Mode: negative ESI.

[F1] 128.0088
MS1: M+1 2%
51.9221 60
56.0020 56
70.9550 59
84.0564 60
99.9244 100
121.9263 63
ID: Reads as inorganic or metal-containing ion. (p = 0.65). RT = 11.9 min Collision energy 60.

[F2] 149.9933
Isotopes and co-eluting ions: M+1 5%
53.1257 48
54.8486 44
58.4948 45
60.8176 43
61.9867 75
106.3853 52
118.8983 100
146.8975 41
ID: Reads as inorganic or metal-containing ion. A better scan would help confirm this. (p = 0.78). RT = 11.9 min Collision energy 60.

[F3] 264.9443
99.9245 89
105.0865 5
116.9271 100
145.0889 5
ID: Reads as inorganic or metal-containing ion. (p = 0.65). RT = 12.1 min Collision energy 60.

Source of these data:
Sample origin: Rattus norvegicus
Instrument: Thermo Q Exactive Orbitrap
Sample metadata: dose: 100 mg/kg body weight; health: CCl4-induced liver fibrosis; time: 2 weeks; material: feces; concentration: 100 mg/kg (body weight)
Project: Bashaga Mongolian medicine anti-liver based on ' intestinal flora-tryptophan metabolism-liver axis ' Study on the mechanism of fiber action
